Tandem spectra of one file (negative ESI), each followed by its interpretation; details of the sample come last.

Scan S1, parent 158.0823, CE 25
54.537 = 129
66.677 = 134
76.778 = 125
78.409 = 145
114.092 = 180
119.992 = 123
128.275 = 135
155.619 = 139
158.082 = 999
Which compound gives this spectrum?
Ion formula C7H12NO3-; adduct and structure open. This scan alone may not settle the call. Retention 6.6 min.

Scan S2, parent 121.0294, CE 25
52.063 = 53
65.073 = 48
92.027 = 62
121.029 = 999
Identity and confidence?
Ion C7H5O2-, likely [M-H]- of C7H6O2; structure open. Retention 7.2 min.

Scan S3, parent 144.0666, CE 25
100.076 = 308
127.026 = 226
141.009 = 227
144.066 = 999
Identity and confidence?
Ion C6H10NO3-, likely [M-H]- of C6H11NO3; structure open. Retention 4.7 min.

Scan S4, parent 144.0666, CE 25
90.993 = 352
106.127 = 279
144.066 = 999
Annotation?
Ion formula C6H10NO3-; adduct and structure open. This scan alone may not settle the call. Retention 9.3 min.

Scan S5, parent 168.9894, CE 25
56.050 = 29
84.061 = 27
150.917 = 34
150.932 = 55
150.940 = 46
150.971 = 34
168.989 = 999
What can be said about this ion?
Likely inorganic or metal-containing ion. Retention 4.3 min.

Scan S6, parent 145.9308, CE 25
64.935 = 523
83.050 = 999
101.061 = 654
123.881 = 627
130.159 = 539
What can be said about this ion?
Likely inorganic or metal-containing ion. This scan alone may not settle the call. Retention 9.1 min.

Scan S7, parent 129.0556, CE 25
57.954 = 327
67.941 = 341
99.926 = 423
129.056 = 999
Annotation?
Ion formula C6H9O3-; adduct and structure open. Some main peaks are unassigned, so the spectrum may be mixed. Retention 4.8 min.

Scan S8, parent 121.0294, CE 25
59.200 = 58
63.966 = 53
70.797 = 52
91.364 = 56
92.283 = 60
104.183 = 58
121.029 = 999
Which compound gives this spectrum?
Ion formula C7H5O2-; adduct and structure open. This scan alone may not settle the call. Retention 8.3 min.

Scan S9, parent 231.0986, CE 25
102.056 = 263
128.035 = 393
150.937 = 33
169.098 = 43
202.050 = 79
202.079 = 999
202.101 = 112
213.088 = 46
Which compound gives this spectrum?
Ion formula C9H15N2O5-; adduct and structure open. Some main peaks are unassigned, so the spectrum may be mixed. Retention 4.4 min.

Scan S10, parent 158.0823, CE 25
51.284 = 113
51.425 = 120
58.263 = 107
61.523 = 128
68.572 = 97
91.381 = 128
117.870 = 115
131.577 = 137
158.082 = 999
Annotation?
Tentative composition C7H12NO3-. This scan alone may not settle the call. Retention 7.8 min.

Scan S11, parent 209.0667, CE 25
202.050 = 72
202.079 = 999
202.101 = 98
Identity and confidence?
Ion formula C7H13O7-; adduct and structure open. Some main peaks are unassigned, so the spectrum may be mixed. Retention 5.0 min.

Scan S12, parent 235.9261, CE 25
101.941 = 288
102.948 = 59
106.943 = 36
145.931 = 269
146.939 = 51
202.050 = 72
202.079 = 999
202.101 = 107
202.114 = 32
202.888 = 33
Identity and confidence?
Likely inorganic or metal-containing ion. Retention 8.8 min.

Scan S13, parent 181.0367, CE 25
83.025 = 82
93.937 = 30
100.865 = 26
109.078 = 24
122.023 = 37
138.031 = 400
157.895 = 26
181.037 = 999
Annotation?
[M-H]- of C6H6N4O3; best candidate, uncertain: 1-methyluric acid, Cn1c(=O)[nH]c2[nH]c(=O)[nH]c2c1=O. Likely class: Imidazopyrimidines. Retention 9.2 min.
Chance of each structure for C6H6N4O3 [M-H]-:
  1-methyluric acid, Cn1c(=O)[nH]c2[nH]c(=O)[nH]c2c1=O, p=0.58
  9-Methyluric acid, Cn1c(=O)[nH]c2c(=O)[nH]c(=O)[nH]c21, p=0.03
  none of these, p=0.39
Peak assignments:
  83.025 = C3H3N2O-
  138.031 = C5H4N3O2-
  181.037 = C6H5N4O3- (precursor)

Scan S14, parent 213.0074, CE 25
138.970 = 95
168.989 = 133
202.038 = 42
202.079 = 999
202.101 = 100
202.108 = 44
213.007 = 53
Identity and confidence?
Ion C5H9O7S-, likely [M-H]- of C5H10O7S; structure open. Some main peaks are unassigned, so the spectrum may be mixed. The spectrum may be mixed. Retention 4.3 min.

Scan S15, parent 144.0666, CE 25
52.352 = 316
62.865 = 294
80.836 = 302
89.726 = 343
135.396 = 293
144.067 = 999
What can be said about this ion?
Ion formula C6H10NO3-; adduct and structure open. This scan alone may not settle the call. Retention 5.3 min.

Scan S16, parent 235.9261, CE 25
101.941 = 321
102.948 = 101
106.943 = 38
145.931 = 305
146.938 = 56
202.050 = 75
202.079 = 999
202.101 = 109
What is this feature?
Likely inorganic or metal-containing ion. Retention 8.0 min.

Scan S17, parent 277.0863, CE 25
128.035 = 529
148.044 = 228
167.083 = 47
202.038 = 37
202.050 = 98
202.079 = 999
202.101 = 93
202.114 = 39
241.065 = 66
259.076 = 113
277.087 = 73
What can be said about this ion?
Precursor loses H2O to 259.076, C5H7NO3 to 148.044. Formula: undetermined. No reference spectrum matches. Retention 9.7 min.

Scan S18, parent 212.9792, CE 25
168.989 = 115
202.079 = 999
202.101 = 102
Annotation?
Ion formula C4F7O2-; adduct and structure open. Some main peaks are unassigned, so the spectrum may be mixed. Retention 5.3 min.

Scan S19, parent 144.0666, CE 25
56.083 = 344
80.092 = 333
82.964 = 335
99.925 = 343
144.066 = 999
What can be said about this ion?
Ion formula C6H10NO3-; adduct and structure open. Retention 7.0 min.

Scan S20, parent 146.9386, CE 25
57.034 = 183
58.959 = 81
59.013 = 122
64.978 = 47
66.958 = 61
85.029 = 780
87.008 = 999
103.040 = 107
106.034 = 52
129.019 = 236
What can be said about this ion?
Formula: undetermined. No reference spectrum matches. The spectrum may be mixed. Retention 5.1 min.

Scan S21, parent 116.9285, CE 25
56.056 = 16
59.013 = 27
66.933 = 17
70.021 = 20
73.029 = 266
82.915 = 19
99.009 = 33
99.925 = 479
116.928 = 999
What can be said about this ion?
Formula: undetermined. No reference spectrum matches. Retention 9.7 min.

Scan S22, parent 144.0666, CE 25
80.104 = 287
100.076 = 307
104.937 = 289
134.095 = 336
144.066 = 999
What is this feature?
Tentative composition C6H10NO3-. Retention 7.5 min.

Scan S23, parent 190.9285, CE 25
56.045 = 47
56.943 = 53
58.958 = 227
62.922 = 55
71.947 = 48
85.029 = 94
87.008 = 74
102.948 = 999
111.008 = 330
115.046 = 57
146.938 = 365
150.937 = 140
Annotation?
Likely inorganic or metal-containing ion. Retention 8.9 min.

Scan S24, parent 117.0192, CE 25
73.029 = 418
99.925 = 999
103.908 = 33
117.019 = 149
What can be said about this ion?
Ion C4H5O4-, likely [M-H]- of C4H6O4; structure open. The spectrum may be mixed. Retention 9.7 min.

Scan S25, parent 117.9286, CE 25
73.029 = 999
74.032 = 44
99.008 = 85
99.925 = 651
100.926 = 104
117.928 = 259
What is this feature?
Formula: undetermined. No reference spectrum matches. Retention 4.7 min.

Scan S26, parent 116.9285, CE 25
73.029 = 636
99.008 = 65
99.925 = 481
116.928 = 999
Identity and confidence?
Formula: undetermined. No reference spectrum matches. Retention 4.7 min.

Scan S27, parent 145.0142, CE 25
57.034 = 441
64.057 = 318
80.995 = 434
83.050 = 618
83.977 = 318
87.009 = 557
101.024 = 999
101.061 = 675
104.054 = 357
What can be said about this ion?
[M-H]- of C5H6O5; best candidate, uncertain: Alpha-ketoglutaric acid, O=C(O)CCC(=O)C(=O)O. The spectrum may be mixed. Retention 4.5 min.

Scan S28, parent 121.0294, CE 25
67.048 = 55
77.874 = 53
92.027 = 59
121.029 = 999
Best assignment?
Ion C7H5O2-, likely [M-H]- of C7H6O2; structure open. Retention 6.7 min.

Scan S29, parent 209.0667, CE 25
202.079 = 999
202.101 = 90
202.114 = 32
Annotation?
Ion formula C7H13O7-; adduct and structure open. Some main peaks are unassigned, so the spectrum may be mixed. Retention 5.5 min.

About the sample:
Organism or sample type: Homo sapiens
Instrument: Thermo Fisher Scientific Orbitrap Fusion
Run details: material: infant stool; clinical group: maternal vitamin D sufficient (25-D >45 ng/mL); extract: methanol; sample source: Infant Stool MS Ionization; vitamin d status: High; chromatography: Reversed phase; Phenomenex Luna C18 (100 mm x 1 mm, 3-micron, 100 angstrom Pore)
Study: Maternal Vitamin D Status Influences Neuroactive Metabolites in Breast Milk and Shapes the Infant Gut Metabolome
